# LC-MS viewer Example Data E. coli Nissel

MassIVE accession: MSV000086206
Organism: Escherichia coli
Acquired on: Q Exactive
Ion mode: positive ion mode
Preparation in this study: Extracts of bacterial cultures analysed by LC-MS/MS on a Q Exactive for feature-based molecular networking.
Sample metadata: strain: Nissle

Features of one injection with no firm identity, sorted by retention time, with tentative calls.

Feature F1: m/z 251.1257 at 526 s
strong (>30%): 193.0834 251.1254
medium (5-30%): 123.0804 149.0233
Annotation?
Likely formula C12H20O4 ([M+Na]+, ion C12H20NaO4+). Estimated probability 0.72.

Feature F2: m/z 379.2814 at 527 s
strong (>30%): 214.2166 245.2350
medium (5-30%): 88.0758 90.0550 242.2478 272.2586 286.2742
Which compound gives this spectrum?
Low-mass fragments fit 90.0550 C3H8NO2+, 88.0758 C4H10NO+. Ranked ion formulas (unconfirmed): C18H39N2O6+, score 0.10. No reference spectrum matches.

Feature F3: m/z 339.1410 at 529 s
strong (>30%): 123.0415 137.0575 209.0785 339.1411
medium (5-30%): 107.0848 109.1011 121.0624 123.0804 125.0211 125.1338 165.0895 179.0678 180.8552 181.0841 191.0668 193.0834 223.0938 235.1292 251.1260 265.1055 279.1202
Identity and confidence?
Precursor loses C6H10O4 to 193.0834. Likely formula C15H24O7 ([M+Na]+, ion C15H24NaO7+). Estimated probability 0.88.

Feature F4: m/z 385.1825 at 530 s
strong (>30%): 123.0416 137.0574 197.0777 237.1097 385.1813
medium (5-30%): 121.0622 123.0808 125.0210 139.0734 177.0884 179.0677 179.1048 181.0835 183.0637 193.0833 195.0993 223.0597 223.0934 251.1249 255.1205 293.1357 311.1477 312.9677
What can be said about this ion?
Best ion formula, uncertain: C17H30NaO8+. Estimated probability 0.62.

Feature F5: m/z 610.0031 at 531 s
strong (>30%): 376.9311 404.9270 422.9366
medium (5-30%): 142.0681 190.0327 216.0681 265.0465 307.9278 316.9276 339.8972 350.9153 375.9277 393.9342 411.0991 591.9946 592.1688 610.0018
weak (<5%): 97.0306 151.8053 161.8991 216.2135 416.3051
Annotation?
Likely inorganic or metal-containing ion. Estimated probability 0.80.

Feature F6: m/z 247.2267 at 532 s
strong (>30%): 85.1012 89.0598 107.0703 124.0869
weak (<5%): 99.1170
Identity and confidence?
Tentatively 2-(2-decoxyethoxy)ethanol, CCCCCCCCCCOCCOCCO or a related isomer (C14H30O3, [M+H]+). Estimated probability 0.59.
Candidates for C14H30O3 [M+H]+, with the chance of each: 0.59 2-(2-decoxyethoxy)ethanol, CCCCCCCCCCOCCOCCO; 0.05 2-[2-(8-methylnonoxy)ethoxy]ethanol, CC(C)CCCCCCCOCCOCCO; 0.36 something else

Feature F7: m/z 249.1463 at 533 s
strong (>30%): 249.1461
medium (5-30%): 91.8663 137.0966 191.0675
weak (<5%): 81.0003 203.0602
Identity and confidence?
Best ion formula, uncertain: C13H22NaO3+. Estimated probability 0.64.
Candidates for C13H22O3 [M+Na]+, with the chance of each: 0.34 Methyl dihydrojasmonate, CCCCCC1C(=O)CCC1CC(=O)OC; 0.66 something else

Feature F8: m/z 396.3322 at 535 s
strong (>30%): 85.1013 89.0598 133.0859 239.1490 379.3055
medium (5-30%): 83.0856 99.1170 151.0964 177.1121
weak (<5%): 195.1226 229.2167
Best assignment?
Precursor loses NH3 to 379.3055. Tentatively 2-[2-[2-[2-(2-decoxyethoxy)ethoxy]ethoxy]ethoxy]ethanol, CCCCCCCCCCOCCOCCOCCOCCOCCO or a related isomer (C20H42O6, [M+NH4]+). Estimated probability 0.51.
Candidates for C20H42O6 [M+NH4]+, with the chance of each: 0.51 2-[2-[2-[2-(2-decoxyethoxy)ethoxy]ethoxy]ethoxy]ethanol, CCCCCCCCCCOCCOCCOCCOCCOCCO; 0.06 CCCCC(C)CCCCOCCOCCOCCOCCOCCO; 0.05 CCCCCCC(C)CCOCCOCCOCCOCCOCCO; 0.04 CC(C)CCCCCCCOCCOCCOCCOCCOCCO; 0.04 CCCCCC(C)CCCOCCOCCOCCOCCOCCO; 0.30 something else

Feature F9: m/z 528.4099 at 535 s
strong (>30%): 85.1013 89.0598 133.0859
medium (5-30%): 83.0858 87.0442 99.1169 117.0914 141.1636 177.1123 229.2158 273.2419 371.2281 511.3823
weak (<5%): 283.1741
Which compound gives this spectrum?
Precursor loses NH3 to 511.3823. Tentatively CCCCCCCCCCOCCOCCOCCOCCOCCOCCOCCOCCO or a related isomer (C26H54O9, [M+NH4]+). Estimated probability 0.69.
Candidates for C26H54O9 [M+NH4]+, with the chance of each: 0.69 CCCCCCCCCCOCCOCCOCCOCCOCCOCCOCCOCCO; 0.31 something else

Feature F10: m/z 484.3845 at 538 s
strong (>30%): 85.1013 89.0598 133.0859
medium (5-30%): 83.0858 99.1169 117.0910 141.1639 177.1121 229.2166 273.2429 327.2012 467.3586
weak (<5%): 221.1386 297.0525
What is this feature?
Precursor loses NH3 to 467.3586. Tentatively CCCCCCCCCCOCCOCCOCCOCCOCCOCCOCCO or a related isomer (C24H50O8, [M+NH4]+). Estimated probability 0.65.
Candidates for C24H50O8 [M+NH4]+, with the chance of each: 0.65 CCCCCCCCCCOCCOCCOCCOCCOCCOCCOCCO; 0.35 something else

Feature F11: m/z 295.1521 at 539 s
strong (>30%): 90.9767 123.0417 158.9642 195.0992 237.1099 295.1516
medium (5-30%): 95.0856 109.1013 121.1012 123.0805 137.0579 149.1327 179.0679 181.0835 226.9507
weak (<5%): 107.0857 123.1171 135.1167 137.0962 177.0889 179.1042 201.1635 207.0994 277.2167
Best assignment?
Best ion formula, uncertain: C14H24NaO5+. Estimated probability 0.58.

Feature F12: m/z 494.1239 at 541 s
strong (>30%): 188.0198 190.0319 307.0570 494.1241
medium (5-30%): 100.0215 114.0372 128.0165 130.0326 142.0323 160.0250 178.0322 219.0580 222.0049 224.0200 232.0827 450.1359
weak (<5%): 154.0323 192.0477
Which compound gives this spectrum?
Likely formula C22H27N3O4S3 ([M+H]+, ion C22H28N3O4S3+). Estimated probability 0.81.
Candidates for C22H27N3O4S3 [M+H]+, with the chance of each: 0.07 CC1(C(=O)O)CSC(C(C)(C)C(O)C2CSC(C3CSC(c4ccccc4C=O)=N3)N2)=N1 (in silico); 0.03 CN1C(C(=O)C(C)(C)C2=NC(C)(C(=O)O)CS2)CSC1C1CSC(c2ccccc2O)=N1 (in silico); 0.90 something else

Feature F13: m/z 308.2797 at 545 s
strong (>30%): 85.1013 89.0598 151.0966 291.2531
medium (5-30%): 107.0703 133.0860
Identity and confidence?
Precursor loses NH3 to 291.2531. Tentatively 2-[2-(2-decoxyethoxy)ethoxy]ethanol, CCCCCCCCCCOCCOCCOCCO or a related isomer (C16H34O4, [M+NH4]+). Estimated probability 0.56.
Candidates for C16H34O4 [M+NH4]+, with the chance of each: 0.56 2-[2-(2-decoxyethoxy)ethoxy]ethanol, CCCCCCCCCCOCCOCCOCCO; 0.11 2-[2-[2-(8-methylnonoxy)ethoxy]ethoxy]ethanol, CC(C)CCCCCCCOCCOCCOCCO; 0.33 something else

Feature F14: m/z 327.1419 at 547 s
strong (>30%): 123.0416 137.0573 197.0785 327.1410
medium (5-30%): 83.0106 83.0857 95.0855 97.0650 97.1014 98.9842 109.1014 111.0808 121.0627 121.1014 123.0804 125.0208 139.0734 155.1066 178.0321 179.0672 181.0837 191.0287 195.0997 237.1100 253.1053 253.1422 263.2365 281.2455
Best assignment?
Precursor loses C6H10O4 to 181.0837. Best ion formula, uncertain: C14H24NaO7+. Estimated probability 0.62.

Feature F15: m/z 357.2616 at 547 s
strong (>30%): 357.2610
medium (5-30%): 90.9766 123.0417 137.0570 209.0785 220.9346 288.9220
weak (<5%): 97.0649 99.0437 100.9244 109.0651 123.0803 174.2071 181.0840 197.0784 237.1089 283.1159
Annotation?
The ion is C18H38NaO5+. This ion alone may not settle the call.

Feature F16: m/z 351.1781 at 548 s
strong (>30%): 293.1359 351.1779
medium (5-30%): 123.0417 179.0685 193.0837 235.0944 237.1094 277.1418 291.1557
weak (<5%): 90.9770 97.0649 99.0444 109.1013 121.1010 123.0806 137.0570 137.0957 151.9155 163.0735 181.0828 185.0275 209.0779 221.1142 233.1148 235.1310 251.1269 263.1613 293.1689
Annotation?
Precursor loses C2H4O2 to 291.1557. Likely formula C17H28O6 ([M+Na]+, ion C17H28NaO6+). Estimated probability 0.85.

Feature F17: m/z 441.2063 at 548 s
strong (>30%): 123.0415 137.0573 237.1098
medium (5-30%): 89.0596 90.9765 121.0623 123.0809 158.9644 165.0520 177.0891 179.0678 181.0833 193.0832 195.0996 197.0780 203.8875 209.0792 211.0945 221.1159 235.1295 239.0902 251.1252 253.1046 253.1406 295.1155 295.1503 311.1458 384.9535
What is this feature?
Likely magnesium adduct ion: MgC17H34N2O8Na+. Estimated probability 0.56.

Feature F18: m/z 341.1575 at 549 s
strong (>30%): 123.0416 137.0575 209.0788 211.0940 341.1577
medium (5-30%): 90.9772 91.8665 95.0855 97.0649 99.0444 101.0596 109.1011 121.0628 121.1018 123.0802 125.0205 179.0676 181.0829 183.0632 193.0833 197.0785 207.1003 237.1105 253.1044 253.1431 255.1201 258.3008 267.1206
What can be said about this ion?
Likely formula C15H26O7 ([M+Na]+, ion C15H26NaO7+). Estimated probability 0.74.

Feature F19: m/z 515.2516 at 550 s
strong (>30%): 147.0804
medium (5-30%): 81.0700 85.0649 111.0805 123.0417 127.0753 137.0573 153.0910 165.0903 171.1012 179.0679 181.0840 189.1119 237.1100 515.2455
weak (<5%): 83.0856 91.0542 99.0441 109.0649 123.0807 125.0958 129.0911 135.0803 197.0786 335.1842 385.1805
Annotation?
Low-mass fragments fit 85.0649 C5H9O+, 81.0700 C6H9+. No confident formula. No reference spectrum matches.
